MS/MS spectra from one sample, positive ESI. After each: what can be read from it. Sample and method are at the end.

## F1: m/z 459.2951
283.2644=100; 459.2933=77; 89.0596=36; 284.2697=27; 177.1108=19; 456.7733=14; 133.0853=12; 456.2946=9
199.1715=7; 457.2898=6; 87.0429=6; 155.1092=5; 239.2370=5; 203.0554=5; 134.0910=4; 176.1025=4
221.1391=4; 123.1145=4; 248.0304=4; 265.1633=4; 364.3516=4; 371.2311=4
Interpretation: Neutral losses: C6H8O6 to 283.2644. Fragments with one fitting formula: 89.0596 C4H9O2+. Often a marker: 89.0596 (polyethylene glycol unit); isomers are possible. Elutes at 7.4 min.

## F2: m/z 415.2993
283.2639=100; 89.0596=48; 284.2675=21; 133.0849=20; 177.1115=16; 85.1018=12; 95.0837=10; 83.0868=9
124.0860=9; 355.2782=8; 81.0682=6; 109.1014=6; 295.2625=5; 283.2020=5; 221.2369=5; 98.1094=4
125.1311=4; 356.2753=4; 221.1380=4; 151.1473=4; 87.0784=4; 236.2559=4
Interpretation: Fragments with one fitting formula: 124.0860 C6H10N3+, 109.1014 C8H13+, 89.0596 C4H9O2+, 85.1018 C6H13+. Often a marker: 89.0596 (polyethylene glycol unit); isomers are possible. Elutes at 7.4 min.

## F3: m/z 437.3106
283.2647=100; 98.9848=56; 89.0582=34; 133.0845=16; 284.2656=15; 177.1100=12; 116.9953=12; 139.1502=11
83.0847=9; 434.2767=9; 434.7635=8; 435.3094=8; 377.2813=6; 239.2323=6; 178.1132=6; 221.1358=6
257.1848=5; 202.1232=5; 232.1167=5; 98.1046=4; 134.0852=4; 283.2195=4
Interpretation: Best ion formula, uncertain: C22H45O8+. A better scan would help confirm this. Elutes at 7.4 min.

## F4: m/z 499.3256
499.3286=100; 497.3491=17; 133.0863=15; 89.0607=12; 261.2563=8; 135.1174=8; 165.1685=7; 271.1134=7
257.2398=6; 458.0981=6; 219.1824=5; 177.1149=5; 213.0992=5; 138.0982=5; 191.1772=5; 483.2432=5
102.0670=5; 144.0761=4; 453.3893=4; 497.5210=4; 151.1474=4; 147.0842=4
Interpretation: Fragments with one fitting formula: 151.1474 C11H19+, 144.0761 C5H10N3O2+, 135.1174 C10H15+. Elutes at 7.4 min.

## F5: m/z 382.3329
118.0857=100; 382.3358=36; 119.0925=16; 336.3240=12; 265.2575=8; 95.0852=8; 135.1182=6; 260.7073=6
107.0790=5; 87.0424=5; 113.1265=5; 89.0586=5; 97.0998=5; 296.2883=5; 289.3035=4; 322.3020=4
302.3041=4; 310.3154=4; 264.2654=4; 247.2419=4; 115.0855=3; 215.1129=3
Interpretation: Probably FA 18:1 amide of valine, C23H43NO3, as [M+H]+. A better scan would help confirm this. Elutes at 7.5 min.
Peak formulas, by exact mass: 95.0852: C7H11+ | 118.0857: C5H12NO2+ | 336.3240: C22H42NO+ (CH2O2 lost)

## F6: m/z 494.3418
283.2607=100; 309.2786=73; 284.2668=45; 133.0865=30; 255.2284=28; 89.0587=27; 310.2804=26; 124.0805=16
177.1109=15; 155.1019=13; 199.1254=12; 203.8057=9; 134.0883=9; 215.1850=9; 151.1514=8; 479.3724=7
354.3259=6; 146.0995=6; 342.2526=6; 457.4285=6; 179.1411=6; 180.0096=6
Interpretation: Best ion formula, uncertain: C26H49NNaO6+. A better scan would help confirm this. Elutes at 7.5 min.

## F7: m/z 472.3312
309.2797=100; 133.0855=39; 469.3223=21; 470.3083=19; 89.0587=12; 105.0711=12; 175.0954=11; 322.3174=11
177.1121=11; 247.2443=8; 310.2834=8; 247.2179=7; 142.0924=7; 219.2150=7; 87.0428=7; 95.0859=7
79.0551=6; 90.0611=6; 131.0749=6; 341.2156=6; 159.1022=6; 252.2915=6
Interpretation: Fragments with one fitting formula: 159.1022 C8H15O3+, 95.0859 C7H11+, 89.0587 C4H9O2+. Elutes at 7.5 min.

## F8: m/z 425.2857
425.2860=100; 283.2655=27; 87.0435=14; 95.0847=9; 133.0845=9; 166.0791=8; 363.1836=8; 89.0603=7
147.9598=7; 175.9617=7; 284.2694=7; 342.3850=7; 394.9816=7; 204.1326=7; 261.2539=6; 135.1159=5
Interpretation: Best ion formula, uncertain: C22H42NaO6+. Elutes at 7.5 min.

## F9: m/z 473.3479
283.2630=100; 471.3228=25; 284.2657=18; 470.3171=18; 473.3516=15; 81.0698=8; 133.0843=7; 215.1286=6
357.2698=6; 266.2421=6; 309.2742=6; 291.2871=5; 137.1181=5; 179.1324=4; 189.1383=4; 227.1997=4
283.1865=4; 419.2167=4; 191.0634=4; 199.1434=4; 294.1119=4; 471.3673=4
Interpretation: Best ion formula, uncertain: C26H49O7+. Another ion of the same compound would help confirm this. Elutes at 7.5 min.
Peak formulas, by exact mass: 81.0698: C6H9+ | 215.1286: C11H19O4+ | 227.1997: C14H27O2+ | 283.2630: C18H35O2+ | 473.3516: C26H49O7+ precursor

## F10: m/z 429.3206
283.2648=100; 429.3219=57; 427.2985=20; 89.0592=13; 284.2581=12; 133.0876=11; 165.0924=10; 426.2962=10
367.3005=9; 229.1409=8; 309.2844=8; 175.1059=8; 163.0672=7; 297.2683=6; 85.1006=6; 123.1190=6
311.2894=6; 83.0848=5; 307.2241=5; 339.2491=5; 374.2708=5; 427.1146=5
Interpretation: Best ion formula, uncertain: C24H45O6+. A better scan would help confirm this. Elutes at 7.5 min.

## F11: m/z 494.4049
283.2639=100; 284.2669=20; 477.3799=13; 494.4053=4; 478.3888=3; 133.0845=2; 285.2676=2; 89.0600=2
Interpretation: The ion is C26H56NO7+. Much of the strong signal is not assigned to this ion. Elutes at 7.6 min.

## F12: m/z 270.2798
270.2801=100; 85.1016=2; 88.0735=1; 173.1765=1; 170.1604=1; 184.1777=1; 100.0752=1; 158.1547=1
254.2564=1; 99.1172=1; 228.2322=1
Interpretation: C17H36NO+; most likely C17H35NO as [M+H]+. No structure assigned. Elutes at 7.6 min.
Possible structures for C17H35NO [M+H]+ (probability): Capsi-amide, CC(=O)NCCCCCCCCCCCCC(C)C (46%) | 4-tridecylmorpholine, CCCCCCCCCCCCCN1CCOCC1 (3%) | something else (51%)
Peak formulas, by exact mass: 85.1016: C6H13+ | 99.1172: C7H15+ | 100.0752: C5H10NO+ | 228.2322: C14H30NO+ (C3H6 lost) | 270.2801: C17H36NO+ precursor

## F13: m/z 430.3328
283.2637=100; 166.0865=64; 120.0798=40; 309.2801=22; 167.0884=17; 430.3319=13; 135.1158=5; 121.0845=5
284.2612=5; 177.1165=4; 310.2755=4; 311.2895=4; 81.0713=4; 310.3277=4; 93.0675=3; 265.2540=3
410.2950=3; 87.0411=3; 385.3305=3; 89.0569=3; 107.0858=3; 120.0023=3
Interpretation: Tentatively the lipid FA 18:1 amide of phenylalanine (C27H43NO3, [M+H]+). Elutes at 7.6 min.
Peak formulas, by exact mass: 120.0798: C8H10N+ | 135.1158: C10H15+ | 166.0865: C9H12NO2+ | 283.2637: C18H35O2+ | 309.2801: C20H37O2+ | 430.3319: C27H44NO3+ precursor

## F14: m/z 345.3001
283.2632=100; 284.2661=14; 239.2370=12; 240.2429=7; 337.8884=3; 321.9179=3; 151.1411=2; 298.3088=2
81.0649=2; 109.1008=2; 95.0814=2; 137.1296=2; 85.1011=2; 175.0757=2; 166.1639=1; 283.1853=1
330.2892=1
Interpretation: Likely 2-(2-hydroxyethoxy)ethyl hexadecanoate, CCCCCCCCCCCCCCCC(=O)OCCOCCO or a close isomer (C20H40O4, [M+H]+). Likely class: Fatty Acyls. Elutes at 7.7 min.
Possible structures for C20H40O4 [M+H]+ (probability): 2-(2-hydroxyethoxy)ethyl hexadecanoate, CCCCCCCCCCCCCCCC(=O)OCCOCCO (79%) | something else (21%)
Peak formulas, by exact mass: 239.2370: C16H31O+ | 283.2632: C18H35O2+ (C2H6O2 lost)

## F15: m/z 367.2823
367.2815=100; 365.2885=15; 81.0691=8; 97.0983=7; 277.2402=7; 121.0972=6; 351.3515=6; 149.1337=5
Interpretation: Best ion formula, uncertain: C22H39O4+. A better scan would help confirm this. Elutes at 7.7 min.

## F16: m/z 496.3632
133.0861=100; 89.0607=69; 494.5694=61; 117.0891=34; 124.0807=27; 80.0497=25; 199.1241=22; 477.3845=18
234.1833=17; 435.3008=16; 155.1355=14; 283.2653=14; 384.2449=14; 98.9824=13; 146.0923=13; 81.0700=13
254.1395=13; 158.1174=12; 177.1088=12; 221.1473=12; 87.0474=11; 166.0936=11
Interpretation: Best ion formula, uncertain: C28H50NO6+. Elutes at 7.7 min.

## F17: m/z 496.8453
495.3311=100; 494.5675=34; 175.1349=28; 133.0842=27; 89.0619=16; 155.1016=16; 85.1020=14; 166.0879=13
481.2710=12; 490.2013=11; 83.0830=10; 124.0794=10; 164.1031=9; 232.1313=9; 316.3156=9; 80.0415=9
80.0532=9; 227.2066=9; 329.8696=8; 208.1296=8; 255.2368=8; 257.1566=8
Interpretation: Fragments with one fitting formula: 85.1020 C6H13+. Elutes at 7.7 min.

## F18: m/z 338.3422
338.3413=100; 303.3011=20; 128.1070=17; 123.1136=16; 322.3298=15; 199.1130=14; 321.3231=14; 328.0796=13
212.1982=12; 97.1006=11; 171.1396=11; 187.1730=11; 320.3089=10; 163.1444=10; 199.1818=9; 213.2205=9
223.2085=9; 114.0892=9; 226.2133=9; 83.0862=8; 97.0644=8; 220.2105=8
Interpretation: The ion is C22H44NO+. A better scan would help confirm this. Elutes at 7.7 min.

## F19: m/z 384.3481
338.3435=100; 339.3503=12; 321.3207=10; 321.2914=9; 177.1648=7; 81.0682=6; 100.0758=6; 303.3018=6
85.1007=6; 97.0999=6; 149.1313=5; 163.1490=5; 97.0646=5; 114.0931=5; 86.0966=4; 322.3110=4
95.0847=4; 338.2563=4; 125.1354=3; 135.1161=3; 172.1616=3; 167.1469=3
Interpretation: C23H46NO3+; most likely C23H45NO3 as [M+H]+. No structure assigned. Elutes at 7.7 min.

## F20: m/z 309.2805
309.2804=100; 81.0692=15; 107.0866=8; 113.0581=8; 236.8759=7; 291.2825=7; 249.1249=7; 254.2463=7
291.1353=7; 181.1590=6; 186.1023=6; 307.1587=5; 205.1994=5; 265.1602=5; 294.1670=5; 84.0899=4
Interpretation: The ion is C20H37O2+. A better scan would help confirm this. Elutes at 7.7 min.

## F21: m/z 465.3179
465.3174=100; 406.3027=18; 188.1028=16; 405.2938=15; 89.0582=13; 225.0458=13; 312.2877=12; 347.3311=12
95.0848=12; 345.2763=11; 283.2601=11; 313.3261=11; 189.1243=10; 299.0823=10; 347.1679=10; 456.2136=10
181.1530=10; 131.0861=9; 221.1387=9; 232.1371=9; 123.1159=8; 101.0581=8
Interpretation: Best ion formula, uncertain: C27H45O6+. A better scan would help confirm this. Elutes at 7.7 min.

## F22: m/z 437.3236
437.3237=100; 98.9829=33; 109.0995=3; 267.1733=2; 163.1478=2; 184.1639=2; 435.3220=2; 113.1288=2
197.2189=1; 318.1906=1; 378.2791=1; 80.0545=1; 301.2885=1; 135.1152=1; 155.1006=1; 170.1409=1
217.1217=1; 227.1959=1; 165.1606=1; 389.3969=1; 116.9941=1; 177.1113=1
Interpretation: Best ion formula, uncertain: C24H46NaO5+. Another ion of the same compound would help confirm this. Elutes at 7.7 min.
Peak formulas, by exact mass: 163.1478: C12H19+ | 437.3237: C24H46NaO5+ precursor

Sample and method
Organism: Homo sapiens
Instrument: maXis impact HD
Sample: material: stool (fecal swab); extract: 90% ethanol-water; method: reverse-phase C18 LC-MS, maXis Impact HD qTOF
Dataset: American Gut Phase 1 - Metabolomics
MassIVE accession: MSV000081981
